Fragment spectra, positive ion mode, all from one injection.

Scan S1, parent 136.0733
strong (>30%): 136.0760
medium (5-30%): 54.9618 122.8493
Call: Best ion formula, uncertain: C6H11NNaO+. A better scan would help confirm this. Eluted at 23.8 min.

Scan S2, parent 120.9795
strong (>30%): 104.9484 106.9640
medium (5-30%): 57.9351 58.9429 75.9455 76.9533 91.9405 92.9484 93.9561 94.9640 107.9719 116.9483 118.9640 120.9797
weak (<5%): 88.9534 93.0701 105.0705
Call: Likely inorganic or metal-containing ion. (p = 0.80). Eluted at 23.8 min.

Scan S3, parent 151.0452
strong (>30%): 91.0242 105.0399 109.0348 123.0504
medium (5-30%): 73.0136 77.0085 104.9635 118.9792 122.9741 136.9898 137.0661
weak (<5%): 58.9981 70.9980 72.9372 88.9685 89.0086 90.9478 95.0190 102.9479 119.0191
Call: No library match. No confident formula. Mass differences fit CO to 123.0504, C2H2O to 109.0348, CH2O2 to 105.0399, C2H4O2 to 91.0242. Eluted at 23.8 min.

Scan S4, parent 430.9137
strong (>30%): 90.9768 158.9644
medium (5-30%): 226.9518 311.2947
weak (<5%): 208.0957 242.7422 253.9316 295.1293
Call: Reads as salt cluster ion (C6H6O12Na7+). (p = 0.84). Eluted at 23.8 min.

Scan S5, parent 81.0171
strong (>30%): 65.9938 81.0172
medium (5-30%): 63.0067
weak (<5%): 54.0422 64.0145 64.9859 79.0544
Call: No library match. No confident formula. Mass differences fit H2O to 63.0067. Eluted at 23.8 min.

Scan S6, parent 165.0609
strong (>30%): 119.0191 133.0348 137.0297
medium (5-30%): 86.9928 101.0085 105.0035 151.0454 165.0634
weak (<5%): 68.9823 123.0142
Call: Reads as magnesium adduct ion (MgC4H13O5+). (p = 0.94). Eluted at 23.8 min.

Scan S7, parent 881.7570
strong (>30%): 81.0701 [C6H9+] 95.0857 [C7H11+] 577.5200 599.5022 881.7588 [precursor]
medium (5-30%): 67.0544 [C5H7+] 69.0701 [C5H9+] 71.0857 [C5H11+] 83.0857 [C6H11+] 85.1013 [C6H13+] 97.1014 [C7H13+] 109.1015 [C8H13+] 111.1171 [C8H15+] 121.1013 [C9H13+] 123.1171 [C9H15+] 135.1171 [C10H15+] 137.1328 [C10H17+] 239.2371 [C16H31O+] 265.2534 [C18H33O+] 575.5040 579.5357 597.4865 [C37H66NaO4+] 601.5191 603.5355 625.5173 [C39H70NaO4+]
weak (<5%): 79.0543 [C6H7+] 93.0701 [C7H9+] 111.0806 [C7H11O+] 125.1328 [C9H17+] 149.1328 [C11H17+] 151.1487 [C11H19+] 163.1486 [C12H19+] 165.1644 [C12H21+] 247.2423 [C18H31+] 605.5496 627.5352
Call: Ion C55H102NaO6+, likely [M+Na]+ of C55H102O6; structure open. Likely class: Glycerolipids. (p = 0.92). Eluted at 23.9 min.

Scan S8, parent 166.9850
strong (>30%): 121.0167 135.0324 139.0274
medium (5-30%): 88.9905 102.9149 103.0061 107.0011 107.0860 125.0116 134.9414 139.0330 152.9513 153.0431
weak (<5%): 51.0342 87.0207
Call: Likely inorganic or metal-containing ion. A better scan would help confirm this. (p = 0.76). Eluted at 23.9 min.

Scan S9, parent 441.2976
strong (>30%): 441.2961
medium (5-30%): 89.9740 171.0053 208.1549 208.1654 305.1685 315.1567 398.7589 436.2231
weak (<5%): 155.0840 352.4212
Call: Tentatively Diisononyl phthalate, CC(C)CCCCCCOC(=O)c1ccccc1C(=O)OCCCCCCC(C)C or a related isomer (C26H42O4, [M+Na]+). Eluted at 23.9 min.

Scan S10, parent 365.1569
strong (>30%): 365.1555 [precursor]
medium (5-30%): 185.0421 [C6H10NaO5+] 203.0530 [C6H12NaO6+] 217.7479 277.1768 [C15H26NaO3+ (loss of C2O4)] 307.2725 321.1434 347.1823
weak (<5%): 51.0376 79.1128 126.0530 270.1609 [C16H23NaO2+•] 307.1521 [C15H24NaO5+ (loss of C2H2O2)]
Call: Best ion formula, uncertain: C17H26NaO7+. A better scan would help confirm this. (p = 0.77). Eluted at 23.9 min.

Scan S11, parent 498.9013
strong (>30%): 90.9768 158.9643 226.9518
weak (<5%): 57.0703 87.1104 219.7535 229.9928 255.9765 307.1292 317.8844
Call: Reads as salt cluster ion (C7H3O10F6Na6+). (p = 0.96). Eluted at 23.9 min.

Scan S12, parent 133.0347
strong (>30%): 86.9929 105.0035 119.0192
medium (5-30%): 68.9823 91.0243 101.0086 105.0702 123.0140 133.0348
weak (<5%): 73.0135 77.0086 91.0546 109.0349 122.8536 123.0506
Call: Reads as magnesium adduct ion (MgC3H9O4+). (p = 0.97). Eluted at 23.9 min.

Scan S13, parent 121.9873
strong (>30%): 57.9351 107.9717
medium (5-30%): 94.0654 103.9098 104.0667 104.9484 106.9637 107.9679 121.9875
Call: Likely inorganic or metal-containing ion. (p = 0.80). Eluted at 23.9 min.

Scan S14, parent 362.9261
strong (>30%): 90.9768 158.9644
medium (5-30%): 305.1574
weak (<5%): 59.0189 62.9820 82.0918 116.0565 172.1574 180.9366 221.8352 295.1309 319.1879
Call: Likely inorganic or metal-containing ion. (p = 0.65). Eluted at 24.0 min.

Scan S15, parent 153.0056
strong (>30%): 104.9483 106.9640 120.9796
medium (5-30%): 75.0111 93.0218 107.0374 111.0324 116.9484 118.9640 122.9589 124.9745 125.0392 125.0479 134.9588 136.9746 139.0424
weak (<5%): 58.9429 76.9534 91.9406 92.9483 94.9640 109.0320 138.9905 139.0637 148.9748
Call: Likely inorganic or metal-containing ion. (p = 0.80). Eluted at 24.0 min.

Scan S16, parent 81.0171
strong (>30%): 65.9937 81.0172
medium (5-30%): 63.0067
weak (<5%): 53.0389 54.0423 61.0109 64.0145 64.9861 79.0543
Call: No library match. No confident formula. Mass differences fit H2O to 63.0067. Eluted at 24.0 min.

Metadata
Instrument: Q Exactive HF
Run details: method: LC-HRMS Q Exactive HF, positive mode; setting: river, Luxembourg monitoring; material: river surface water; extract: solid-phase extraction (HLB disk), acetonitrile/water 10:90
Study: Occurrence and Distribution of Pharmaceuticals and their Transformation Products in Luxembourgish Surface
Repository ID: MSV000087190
